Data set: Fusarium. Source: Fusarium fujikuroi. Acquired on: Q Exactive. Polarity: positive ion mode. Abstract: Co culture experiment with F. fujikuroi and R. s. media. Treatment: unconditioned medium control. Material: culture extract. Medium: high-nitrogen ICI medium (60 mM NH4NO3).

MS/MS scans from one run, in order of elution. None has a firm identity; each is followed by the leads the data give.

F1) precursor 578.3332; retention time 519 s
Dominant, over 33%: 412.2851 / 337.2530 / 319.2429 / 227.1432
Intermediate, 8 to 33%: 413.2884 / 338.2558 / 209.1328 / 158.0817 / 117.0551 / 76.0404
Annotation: Fragments with one fitting formula: 117.0551 C5H9O3+, 76.0404 C2H6NO2+.

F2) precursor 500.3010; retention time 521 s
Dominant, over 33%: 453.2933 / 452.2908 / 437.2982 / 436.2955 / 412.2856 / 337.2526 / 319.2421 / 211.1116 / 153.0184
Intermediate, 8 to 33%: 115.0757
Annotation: No annotation.

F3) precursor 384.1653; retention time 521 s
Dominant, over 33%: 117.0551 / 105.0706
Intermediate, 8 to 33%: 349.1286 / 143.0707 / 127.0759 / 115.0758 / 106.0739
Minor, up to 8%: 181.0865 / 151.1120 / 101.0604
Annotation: Mass differences fit H2O + NH3 to 349.1286. Candidate ion formulas, none certain: C18H26NO8+, score 0.80. If right, neutral C18H22O8, [M+NH4]+. Assuming C18H26NO8+: assigned ions: 349.1286 C18H21O7+, 181.0865 C10H13O3+, 151.1120 C10H15O+, 127.0759 C7H11O2+, 117.0551 C5H9O3+, 115.0758 C6H11O2+, 105.0706 C8H9+, 101.0604 C5H9O2+.

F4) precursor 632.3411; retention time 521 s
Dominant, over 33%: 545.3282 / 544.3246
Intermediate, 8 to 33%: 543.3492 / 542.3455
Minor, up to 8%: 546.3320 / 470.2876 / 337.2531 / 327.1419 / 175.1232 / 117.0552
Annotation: Best ion formula, uncertain: C32H51NNaO10+. This ion alone may not settle the call. Estimated probability 0.74.
Peak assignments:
  117.0552 = C5H9O3+
  327.1419 = C14H24NaO7+
  470.2876 = C26H41NNaO5+ loss of C6H10O5
  542.3455 = C30H49NNaO6+ loss of C2H2O4
  544.3246 = C29H47NNaO7+ loss of C3H4O3

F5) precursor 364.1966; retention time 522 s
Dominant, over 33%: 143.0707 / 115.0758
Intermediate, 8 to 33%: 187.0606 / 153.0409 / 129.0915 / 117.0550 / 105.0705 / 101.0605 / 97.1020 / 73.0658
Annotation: Ion C16H30NO8+, likely [M+NH4]+ of C16H26O8; structure open. Estimated probability 0.78.
Peak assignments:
  73.0658 = C4H9O+
  97.1020 = C7H13+
  101.0605 = C5H9O2+
  105.0705 = C8H9+
  115.0758 = C6H11O2+
  117.0550 = C5H9O3+
  129.0915 = C7H13O2+
  153.0409 = C4H9O6+
  187.0606 = C8H11O5+ loss of C8H19NO3

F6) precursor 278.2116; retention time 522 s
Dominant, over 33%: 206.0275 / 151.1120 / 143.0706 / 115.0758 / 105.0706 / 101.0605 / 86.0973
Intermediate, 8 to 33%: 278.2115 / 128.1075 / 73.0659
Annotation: Ion formula C17H28NO2+; adduct and structure open. Estimated probability 0.99.
Peak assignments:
  73.0659 = C4H9O+
  86.0973 = C5H12N+ loss of C12H16O2
  101.0605 = C5H9O2+ loss of C12H19N
  105.0706 = C8H9+ loss of C9H19NO2
  115.0758 = C6H11O2+ loss of C11H17N
  128.1075 = C7H14NO+ loss of C10H14O
  151.1120 = C10H15O+ loss of C7H13NO
  278.2115 = C17H28NO2+ (precursor)

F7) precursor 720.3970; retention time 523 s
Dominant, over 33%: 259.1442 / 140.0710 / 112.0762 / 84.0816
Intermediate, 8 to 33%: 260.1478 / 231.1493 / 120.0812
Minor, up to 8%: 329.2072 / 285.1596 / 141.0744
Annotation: Fragments with one fitting formula: 120.0812 C8H10N+, 112.0762 C6H10NO+, 84.0816 C5H10N+. Commonly read as 84.0816 (lysine or pipecolate immonium), though other structures fit.

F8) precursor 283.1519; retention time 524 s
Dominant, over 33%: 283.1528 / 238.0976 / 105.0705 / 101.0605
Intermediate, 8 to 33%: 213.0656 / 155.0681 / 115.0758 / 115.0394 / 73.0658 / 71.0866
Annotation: Best ion formula, uncertain: C13H24NaO5+. The call may need more than this one scan. Estimated probability 0.57.
Peak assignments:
  71.0866 = C5H11+
  73.0658 = C4H9O+
  101.0605 = C5H9O2+ loss of C8H15NaO3
  105.0705 = C8H9+ loss of C5H15NaO5
  115.0394 = C5H7O3+ loss of C8H17NaO2
  115.0758 = C6H11O2+ loss of C7H13NaO3
  155.0681 = C6H12NaO3+ loss of C7H12O2
  283.1528 = C13H24NaO5+ (precursor)

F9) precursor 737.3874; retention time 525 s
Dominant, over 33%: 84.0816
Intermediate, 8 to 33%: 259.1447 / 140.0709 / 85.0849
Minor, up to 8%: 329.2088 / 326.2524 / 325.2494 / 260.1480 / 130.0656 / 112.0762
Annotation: Fragments with one fitting formula: 130.0656 C9H8N+, 112.0762 C6H10NO+, 84.0816 C5H10N+. Commonly read as 84.0816 (lysine or pipecolate immonium), though other structures fit.

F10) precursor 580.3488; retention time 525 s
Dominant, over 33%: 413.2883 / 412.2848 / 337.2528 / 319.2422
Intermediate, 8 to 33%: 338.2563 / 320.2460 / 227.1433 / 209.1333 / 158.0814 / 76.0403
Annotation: Ion C31H50NO9+, likely [M+H]+ of C31H49NO9; structure open. Likely class: Steroids and steroid derivatives. Estimated probability 0.81.
Peak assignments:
  76.0403 = C2H6NO2+
  158.0814 = C7H12NO3+
  209.1333 = C16H17+
  227.1433 = C16H19O+
  337.2528 = C24H33O+
  412.2848 = C26H38NO3+ loss of C5H12O6

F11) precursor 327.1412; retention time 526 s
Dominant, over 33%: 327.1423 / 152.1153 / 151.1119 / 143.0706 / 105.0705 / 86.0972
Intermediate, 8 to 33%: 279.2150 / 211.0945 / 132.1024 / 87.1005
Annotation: Fragments with one fitting formula: 105.0705 C8H9+, 86.0972 C5H12N+. Commonly read as 86.0972 (leucine or isoleucine immonium), though other structures fit.

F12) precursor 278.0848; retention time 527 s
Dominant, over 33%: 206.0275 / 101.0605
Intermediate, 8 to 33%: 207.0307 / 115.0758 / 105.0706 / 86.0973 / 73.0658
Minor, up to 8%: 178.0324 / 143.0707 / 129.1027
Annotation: Candidate ion formulas, none certain: C14H16NO3S+, score 0.77; C8H17NNaO8+, score 0.22. If right, neutral C14H15NO3S, [M+H]+. Assuming C14H16NO3S+: fragment formulas: 206.0275 C10H8NO2S+, 178.0324 C9H8NOS+, 115.0758 C6H11O2+, 105.0706 C8H9+, 101.0605 C5H9O2+, 73.0658 C4H9O+.

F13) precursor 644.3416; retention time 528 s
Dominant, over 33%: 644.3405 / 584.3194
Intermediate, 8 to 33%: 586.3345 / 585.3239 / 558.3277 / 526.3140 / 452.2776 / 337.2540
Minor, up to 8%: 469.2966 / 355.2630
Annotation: Unassigned.

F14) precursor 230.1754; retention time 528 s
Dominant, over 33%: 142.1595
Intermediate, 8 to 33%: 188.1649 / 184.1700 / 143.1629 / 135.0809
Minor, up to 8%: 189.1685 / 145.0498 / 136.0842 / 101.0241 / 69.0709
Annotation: Tentatively 2-acetamidodecanoic acid, CCCCCCCCC(NC(C)=O)C(=O)O or a related isomer (C12H23NO3, [M+H]+). Likely class: Carboxylic acids and derivatives. Estimated probability 0.50.
Peak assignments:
  101.0241 = C4H5O3+ loss of C8H19N
  135.0809 = C9H11O+ loss of C3H13NO2
  142.1595 = C9H20N+ loss of C3H4O3
  184.1700 = C11H22NO+ loss of CH2O2
  188.1649 = C10H22NO2+ loss of C2H2O
Ranked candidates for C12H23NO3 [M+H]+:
  2-acetamidodecanoic acid, CCCCCCCCC(NC(C)=O)C(=O)O: 16%
  other: 84%

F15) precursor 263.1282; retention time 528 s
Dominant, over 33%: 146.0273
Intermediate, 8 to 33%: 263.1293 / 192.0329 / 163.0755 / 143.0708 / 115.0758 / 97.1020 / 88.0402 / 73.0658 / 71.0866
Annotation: Best ion formula, uncertain: C15H19O4+. Much of the strong signal is not assigned to this ion.

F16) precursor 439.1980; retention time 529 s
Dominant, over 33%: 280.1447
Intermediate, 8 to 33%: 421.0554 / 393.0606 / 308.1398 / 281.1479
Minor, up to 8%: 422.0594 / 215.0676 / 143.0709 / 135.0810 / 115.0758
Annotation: Ion C23H27N4O5+, likely [M+H]+ of C23H26N4O5; structure open. Likely class: Carboxylic acids and derivatives. Estimated probability 0.88.
Peak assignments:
  115.0758 = C6H11O2+
  280.1447 = C17H18N3O+ loss of C6H9NO4
  308.1398 = C18H18N3O2+ loss of C5H9NO3

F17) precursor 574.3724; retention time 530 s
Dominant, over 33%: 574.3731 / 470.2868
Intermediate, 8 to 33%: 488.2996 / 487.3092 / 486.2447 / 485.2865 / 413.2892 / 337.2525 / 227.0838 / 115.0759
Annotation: Fragments with one fitting formula: 115.0759 C6H11O2+. Candidate ion formulas, none certain: C31H53NNaO7+, score 0.09.

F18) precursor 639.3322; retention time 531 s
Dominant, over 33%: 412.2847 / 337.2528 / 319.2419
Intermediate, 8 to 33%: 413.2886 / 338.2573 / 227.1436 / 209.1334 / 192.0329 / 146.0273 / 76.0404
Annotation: Fragments with one fitting formula: 76.0404 C2H6NO2+.

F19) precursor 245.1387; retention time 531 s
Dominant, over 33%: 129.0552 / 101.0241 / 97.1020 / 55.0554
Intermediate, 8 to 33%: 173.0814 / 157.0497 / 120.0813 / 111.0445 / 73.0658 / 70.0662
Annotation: Fragments with one fitting formula: 129.0552 C6H9O3+, 120.0813 C8H10N+, 111.0445 C6H7O2+, 101.0241 C4H5O3+, 97.1020 C7H13+, 73.0658 C4H9O+, 70.0662 C4H8N+. Commonly read as 120.0813 (phenylalanine immonium), 70.0662 (proline immonium), though other structures fit.

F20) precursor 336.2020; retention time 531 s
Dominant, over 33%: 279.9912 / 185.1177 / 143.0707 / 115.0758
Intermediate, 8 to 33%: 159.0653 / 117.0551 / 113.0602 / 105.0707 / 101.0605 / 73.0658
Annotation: Best ion formula, uncertain: C15H30NO7+. The call may need more than this one scan. Estimated probability 0.67.
Peak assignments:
  73.0658 = C4H9O+
  101.0605 = C5H9O2+
  105.0707 = C8H9+
  113.0602 = C6H9O2+
  115.0758 = C6H11O2+
  117.0551 = C5H9O3+
  159.0653 = C7H11O4+ loss of C8H19NO3
  185.1177 = C10H17O3+ loss of C5H13NO4

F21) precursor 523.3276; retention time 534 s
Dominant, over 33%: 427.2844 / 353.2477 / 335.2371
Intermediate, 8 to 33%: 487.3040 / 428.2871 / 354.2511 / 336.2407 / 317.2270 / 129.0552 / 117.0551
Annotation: Fragments with one fitting formula: 129.0552 C6H9O3+, 117.0551 C5H9O3+.

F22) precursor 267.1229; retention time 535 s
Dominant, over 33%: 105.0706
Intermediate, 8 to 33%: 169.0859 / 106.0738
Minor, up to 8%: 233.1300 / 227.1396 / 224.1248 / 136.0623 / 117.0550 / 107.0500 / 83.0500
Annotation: Ion C14H19O5+, likely [M+H]+ of C14H18O5; structure open. Estimated probability 0.75.
Peak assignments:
  83.0500 = C5H7O+ loss of C9H12O4
  105.0706 = C8H9+ loss of C6H10O5
  117.0550 = C5H9O3+ loss of C9H10O2
  169.0859 = C9H13O3+ loss of C5H6O2

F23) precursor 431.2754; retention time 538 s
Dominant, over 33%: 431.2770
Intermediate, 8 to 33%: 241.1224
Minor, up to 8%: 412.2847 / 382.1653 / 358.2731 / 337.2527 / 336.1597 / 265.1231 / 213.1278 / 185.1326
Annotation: Ion formula C24H40NaO5+; adduct and structure open. This ion alone may not settle the call.

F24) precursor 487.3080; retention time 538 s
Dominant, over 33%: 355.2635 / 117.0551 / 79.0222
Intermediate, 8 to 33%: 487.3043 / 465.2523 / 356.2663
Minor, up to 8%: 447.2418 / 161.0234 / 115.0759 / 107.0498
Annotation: Fragments with one fitting formula: 117.0551 C5H9O3+, 115.0759 C6H11O2+, 107.0498 C7H7O+.

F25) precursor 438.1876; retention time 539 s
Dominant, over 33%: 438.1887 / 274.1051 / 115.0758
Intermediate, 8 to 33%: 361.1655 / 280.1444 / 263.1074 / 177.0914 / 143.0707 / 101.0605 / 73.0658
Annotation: Best ion formula, uncertain: C23H29NNaO6+. Estimated probability 0.53.
Peak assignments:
  73.0658 = C4H9O+
  101.0605 = C5H9O2+
  115.0758 = C6H11O2+
  177.0914 = C11H13O2+
  263.1074 = C18H15O2+ loss of C5H14NNaO4
  274.1051 = C13H17NNaO4+ loss of C10H12O2
  280.1444 = C17H21NaO2+•
  438.1887 = C23H29NNaO6+ (precursor)

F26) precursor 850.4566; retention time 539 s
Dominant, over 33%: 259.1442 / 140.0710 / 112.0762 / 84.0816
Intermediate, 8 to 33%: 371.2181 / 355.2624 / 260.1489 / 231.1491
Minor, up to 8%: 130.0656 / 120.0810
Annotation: Fragments with one fitting formula: 130.0656 C9H8N+, 120.0810 C8H10N+, 84.0816 C5H10N+. Commonly read as 84.0816 (lysine or pipecolate immonium), though other structures fit.

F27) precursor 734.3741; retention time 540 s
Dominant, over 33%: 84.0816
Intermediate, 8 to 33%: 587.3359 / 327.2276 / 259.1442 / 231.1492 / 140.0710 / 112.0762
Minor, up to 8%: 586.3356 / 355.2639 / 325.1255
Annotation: Fragments with one fitting formula: 112.0762 C6H10NO+, 84.0816 C5H10N+. Commonly read as 84.0816 (lysine or pipecolate immonium), though other structures fit.

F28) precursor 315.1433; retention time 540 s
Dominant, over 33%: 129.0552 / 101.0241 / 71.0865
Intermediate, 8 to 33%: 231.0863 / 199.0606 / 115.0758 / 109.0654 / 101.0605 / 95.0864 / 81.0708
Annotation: Fragments with one fitting formula: 129.0552 C6H9O3+, 109.0654 C7H9O+, 101.0605 C5H9O2+, 101.0241 C4H5O3+, 95.0864 C7H11+, 81.0708 C6H9+, 71.0865 C5H11+.

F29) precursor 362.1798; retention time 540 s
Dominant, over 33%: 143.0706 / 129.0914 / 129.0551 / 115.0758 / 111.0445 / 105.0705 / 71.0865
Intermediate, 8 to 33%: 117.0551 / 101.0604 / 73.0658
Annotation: Ion C16H28NO8+, likely [M+NH4]+ of C16H24O8; structure open. This scan alone may not settle the call. Estimated probability 0.84.
Peak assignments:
  71.0865 = C5H11+
  73.0658 = C4H9O+
  101.0604 = C5H9O2+
  105.0705 = C8H9+
  111.0445 = C6H7O2+
  115.0758 = C6H11O2+
  117.0551 = C5H9O3+
  129.0551 = C6H9O3+
  129.0914 = C7H13O2+

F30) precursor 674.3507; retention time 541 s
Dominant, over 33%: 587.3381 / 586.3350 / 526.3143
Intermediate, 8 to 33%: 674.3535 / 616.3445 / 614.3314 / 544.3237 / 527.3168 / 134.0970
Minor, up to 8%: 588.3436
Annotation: Mass differences fit C2H4O2 to 614.3314. Fragments with one fitting formula: 134.0970 C9H12N+.
